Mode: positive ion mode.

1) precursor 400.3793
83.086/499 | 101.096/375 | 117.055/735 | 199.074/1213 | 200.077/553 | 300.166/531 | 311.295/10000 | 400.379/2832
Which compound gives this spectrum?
[M]+ of C24H50NO3; a weak lead is 2-hydroxyethyl-dimethyl-(2-octadecanoyloxyethyl)azanium, CCCCCCCCCCCCCCCCCC(=O)OCC[N+](C)(C)CCO or something close to it. RT 675 s.
Candidates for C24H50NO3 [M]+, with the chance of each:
2-hydroxyethyl-dimethyl-(2-octadecanoyloxyethyl)azanium, CCCCCCCCCCCCCCCCCC(=O)OCC[N+](C)(C)CCO: 0.53
something else: 0.47
Peak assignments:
400.379 = precursor
311.295 = C20H39O2+ loss of C4H11NO
117.055 = C5H9O3+
83.086 = C6H11+

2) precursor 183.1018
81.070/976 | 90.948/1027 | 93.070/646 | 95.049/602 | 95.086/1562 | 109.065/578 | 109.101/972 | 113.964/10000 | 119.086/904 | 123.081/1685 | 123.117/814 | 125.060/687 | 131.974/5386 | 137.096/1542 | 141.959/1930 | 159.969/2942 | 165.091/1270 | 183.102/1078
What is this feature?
Best ion formula, uncertain: C10H15O3+. Much of the strong signal is not assigned to this ion. RT 50 s.

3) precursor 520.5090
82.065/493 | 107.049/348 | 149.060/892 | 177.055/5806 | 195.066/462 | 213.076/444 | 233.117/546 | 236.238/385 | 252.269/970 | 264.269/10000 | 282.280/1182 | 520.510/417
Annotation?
Best ion formula, uncertain: C34H66NO2+. This spectrum alone may not be enough to confirm it. RT 764 s.
Peak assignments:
520.510 = precursor
282.280 = C18H36NO+
264.269 = C18H34N+
252.269 = C17H34N+
82.065 = C5H8N+

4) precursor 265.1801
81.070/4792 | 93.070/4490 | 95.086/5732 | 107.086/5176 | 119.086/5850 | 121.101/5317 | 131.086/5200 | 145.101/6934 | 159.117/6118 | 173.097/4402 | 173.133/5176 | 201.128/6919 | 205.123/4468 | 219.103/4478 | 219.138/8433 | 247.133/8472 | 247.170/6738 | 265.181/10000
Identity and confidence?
The ion is C16H25O3+. RT 9 s.
Peak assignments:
265.181 = precursor
247.170 = C16H23O2+ loss of H2O
219.138 = C14H19O2+ loss of C2H6O
205.123 = C13H17O2+ loss of C3H8O
201.128 = C14H17O+ loss of C2H8O2
173.133 = C13H17+ loss of C3H8O3
159.117 = C12H15+
145.101 = C11H13+
131.086 = C10H11+
121.101 = C9H13+
119.086 = C9H11+
107.086 = C8H11+
95.086 = C7H11+
93.070 = C7H9+
81.070 = C6H9+

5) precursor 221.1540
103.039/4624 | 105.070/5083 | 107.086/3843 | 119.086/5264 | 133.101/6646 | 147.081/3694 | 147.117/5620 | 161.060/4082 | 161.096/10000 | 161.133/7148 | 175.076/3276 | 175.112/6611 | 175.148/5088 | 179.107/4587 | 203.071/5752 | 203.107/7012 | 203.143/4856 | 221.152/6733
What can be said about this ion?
Precursor loses H2O to 203.143, CH2O2 to 175.148, C2H6O to 175.112, C2H4O2 to 161.133. Fragments with one fitting formula: 161.133 C12H17+, 147.117 C11H15+, 133.101 C10H13+, 119.086 C9H11+, 107.086 C8H11+, 105.070 C8H9+. RT 66 s.

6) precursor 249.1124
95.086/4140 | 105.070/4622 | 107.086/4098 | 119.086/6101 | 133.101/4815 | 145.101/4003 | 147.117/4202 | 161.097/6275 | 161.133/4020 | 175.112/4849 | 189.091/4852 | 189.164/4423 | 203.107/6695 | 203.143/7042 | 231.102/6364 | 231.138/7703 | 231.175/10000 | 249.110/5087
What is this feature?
Best ion formula, uncertain: C14H17O4+. RT 7 s.
Peak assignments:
249.110 = precursor
231.102 = C14H15O3+ loss of H2O
203.107 = C13H15O2+ loss of CH2O2
189.091 = C12H13O2+ loss of C2H4O2
175.112 = C12H15O+ loss of C2H2O3
161.133 = C12H17+ loss of C2O4
161.097 = C11H13O+ loss of C3H4O3
147.117 = C11H15+
145.101 = C11H13+
133.101 = C10H13+
119.086 = C9H11+
107.086 = C8H11+
105.070 = C8H9+
95.086 = C7H11+

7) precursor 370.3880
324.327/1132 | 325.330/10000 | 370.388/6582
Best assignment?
The ion is C23H49N2O+. What was isolated is the M+1 isotope of that ion. RT 619 s.

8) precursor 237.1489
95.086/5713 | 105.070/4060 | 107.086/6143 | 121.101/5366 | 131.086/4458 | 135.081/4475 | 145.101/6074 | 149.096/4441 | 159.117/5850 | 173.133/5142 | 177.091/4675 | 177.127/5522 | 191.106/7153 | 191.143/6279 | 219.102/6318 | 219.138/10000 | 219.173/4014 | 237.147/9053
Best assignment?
Precursor loses H2O to 219.138, CH2O2 to 191.143, C2H6O to 191.106, C2H4O2 to 177.127. Fragments with one fitting formula: 173.133 C13H17+, 159.117 C12H15+, 149.096 C10H13O+, 145.101 C11H13+, 135.081 C9H11O+, 131.086 C10H11+, 121.101 C9H13+, 107.086 C8H11+, 105.070 C8H9+, 95.086 C7H11+. RT 52 s.

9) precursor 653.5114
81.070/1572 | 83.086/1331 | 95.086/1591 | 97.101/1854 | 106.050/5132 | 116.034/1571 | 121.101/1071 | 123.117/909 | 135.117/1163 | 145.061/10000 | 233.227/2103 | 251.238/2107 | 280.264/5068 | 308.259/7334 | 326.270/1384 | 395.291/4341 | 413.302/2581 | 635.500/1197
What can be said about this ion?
[M+H]+ of C37H68N2O7; a weak lead is CCCCCC=CCCCCCCCC(=O)OC(CCCCCCCC)CCCCCCCC(=O)NCC(=O)NC(CO)C(=O)O or something close to it. RT 678 s.
Candidates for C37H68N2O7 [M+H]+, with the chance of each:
CC(C)CCCCCCCC=CCCC(=O)OC(CCCCCCCCCCCC(C)C)CC(=O)NCC(=O)NC(CO)C(=O)O: 0.30
CCCCCC=CCCCCCCCC(=O)OC(CCCCCCCC)CCCCCCCC(=O)NCC(=O)NC(CO)C(=O)O: 0.08
something else: 0.62
Peak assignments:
635.500 = C37H67N2O6+ loss of H2O
413.302 = C22H41N2O5+
395.291 = C22H39N2O4+
326.270 = C19H36NO3+
308.259 = C19H34NO2+
280.264 = C18H34NO+
251.238 = C17H31O+
233.227 = C17H29+
145.061 = C5H9N2O3+
135.117 = C10H15+
123.117 = C9H15+
121.101 = C9H13+
116.034 = C4H6NO3+
106.050 = C3H8NO3+
97.101 = C7H13+
95.086 = C7H11+
83.086 = C6H11+
81.070 = C6H9+

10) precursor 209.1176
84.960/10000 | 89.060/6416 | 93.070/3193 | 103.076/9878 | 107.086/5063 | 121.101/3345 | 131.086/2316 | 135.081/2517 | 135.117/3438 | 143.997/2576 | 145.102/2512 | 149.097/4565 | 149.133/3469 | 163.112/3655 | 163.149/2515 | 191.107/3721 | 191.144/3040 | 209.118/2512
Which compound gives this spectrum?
C12H17O3+; most likely C12H16O3 as [M+H]+. No structure assigned. RT 104 s.
Peak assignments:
209.118 = precursor
191.107 = C12H15O2+ loss of H2O
163.112 = C11H15O+ loss of CH2O2
149.097 = C10H13O+ loss of C2H4O2
145.102 = C11H13+ loss of CH2O2 + H2O
135.117 = C10H15+ loss of C2H2O3
135.081 = C9H11O+ loss of C3H6O2
131.086 = C10H11+ loss of C2H6O3
121.101 = C9H13+ loss of C3H4O3
107.086 = C8H11+
103.076 = C5H11O2+
93.070 = C7H9+

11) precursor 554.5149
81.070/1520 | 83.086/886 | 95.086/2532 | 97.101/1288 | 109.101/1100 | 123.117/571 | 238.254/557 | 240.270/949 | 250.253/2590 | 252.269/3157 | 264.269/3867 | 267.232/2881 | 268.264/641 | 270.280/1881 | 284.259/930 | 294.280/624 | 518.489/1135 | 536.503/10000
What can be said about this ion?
The ion is C34H68NO4+. RT 729 s.
Peak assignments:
294.280 = C19H36NO+
284.259 = C17H34NO2+
270.280 = C17H36NO+
268.264 = C17H34NO+
267.232 = C17H31O2+
264.269 = C18H34N+
252.269 = C17H34N+
250.253 = C17H32N+
240.270 = C16H34N+
123.117 = C9H15+
109.101 = C8H13+
97.101 = C7H13+
95.086 = C7H11+
83.086 = C6H11+
81.070 = C6H9+

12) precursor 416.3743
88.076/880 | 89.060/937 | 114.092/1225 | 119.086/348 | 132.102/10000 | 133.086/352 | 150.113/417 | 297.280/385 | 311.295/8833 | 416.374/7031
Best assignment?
[M+H]+ of C24H49NO4; a weak lead is CCCCCCCCCCCCCCCCCC(=O)OCCN(CCO)CCO or something close to it. RT 639 s.
Candidates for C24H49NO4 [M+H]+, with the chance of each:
CCCCCCCCCCCCCCCCCC(=O)OCCN(CCO)CCO: 0.63
something else: 0.37
Peak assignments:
416.374 = precursor
311.295 = C20H39O2+
150.113 = C6H16NO3+
132.102 = C6H14NO2+
114.092 = C6H12NO+
88.076 = C4H10NO+

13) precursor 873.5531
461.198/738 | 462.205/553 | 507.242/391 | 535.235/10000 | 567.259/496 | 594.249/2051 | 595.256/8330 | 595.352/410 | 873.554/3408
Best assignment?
C54H73N4O6+; most likely C54H72N4O6 as [M+H]+. No structure assigned. RT 734 s.
Candidates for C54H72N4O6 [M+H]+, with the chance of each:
CCC1=C(C)c2cc3[nH]c(cc4nc(c5c6[nH]c(cc1n2)c(C)c6C(=O)C5C(=O)OC)C(CCC(=O)OCC=C(C)CCCC(C)CCCC(C)CCCC(C)C)C4C)c(C)c3C=O: 0.30
C=CC1=C(C)C2=NC1=CC1=NC(=CC3=C(C)C4=C(O)C(O)(C(=O)OC)C(=C5NC(=C2)CC5CCC(=O)OCC=C(C)CCCC(C)CCCC(C)CCCC(C)C)C4=N3)C(CC)=C1C: 0.05
something else: 0.65
Peak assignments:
873.554 = precursor
595.352 = C38H47N2O4+
595.256 = C34H35N4O6+
594.249 = C34H34N4O6+•
535.235 = C32H31N4O4+

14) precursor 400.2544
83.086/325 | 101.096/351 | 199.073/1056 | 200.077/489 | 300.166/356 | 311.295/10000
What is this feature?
The ion is C18H40O7P+. What was isolated is the M+1 isotope of that ion. RT 724 s.

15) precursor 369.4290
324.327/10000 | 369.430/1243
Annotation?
Best ion formula, uncertain: C25H54N+. What was isolated is the M+1 isotope of that ion. RT 636 s.

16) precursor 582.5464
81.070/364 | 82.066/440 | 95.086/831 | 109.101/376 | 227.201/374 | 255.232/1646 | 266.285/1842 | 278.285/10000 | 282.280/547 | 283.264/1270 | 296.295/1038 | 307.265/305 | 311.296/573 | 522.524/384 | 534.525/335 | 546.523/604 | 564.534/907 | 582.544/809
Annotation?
C36H72NO4+; most likely C36H71NO4 as [M+H]+. No structure assigned. RT 708 s.
Peak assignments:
582.544 = precursor
311.296 = C20H39O2+
296.295 = C19H38NO+
283.264 = C18H35O2+
282.280 = C18H36NO+
278.285 = C19H36N+
266.285 = C18H36N+
255.232 = C16H31O2+
95.086 = C7H11+
82.066 = C5H8N+

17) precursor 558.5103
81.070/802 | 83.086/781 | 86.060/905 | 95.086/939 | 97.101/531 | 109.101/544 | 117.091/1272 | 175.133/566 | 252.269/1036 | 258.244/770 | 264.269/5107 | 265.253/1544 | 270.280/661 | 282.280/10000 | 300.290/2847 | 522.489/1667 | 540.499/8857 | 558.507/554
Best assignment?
Likely the lipid Cer 33:0;O4 (C33H67NO5, [M+H]+). RT 678 s.
Peak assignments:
558.507 = precursor
540.499 = C33H66NO4+ loss of H2O
522.489 = C33H64NO3+ loss of 2 H2O
300.290 = C18H38NO2+
282.280 = C18H36NO+
270.280 = C17H36NO+
265.253 = C18H33O+
264.269 = C18H34N+
258.244 = C15H32NO2+
252.269 = C17H34N+
175.133 = C9H19O3+
117.091 = C6H13O2+
109.101 = C8H13+
97.101 = C7H13+
95.086 = C7H11+
86.060 = C4H8NO+
83.086 = C6H11+
81.070 = C6H9+

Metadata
MS platform: Q Exactive
Run details: run type: blank
Title: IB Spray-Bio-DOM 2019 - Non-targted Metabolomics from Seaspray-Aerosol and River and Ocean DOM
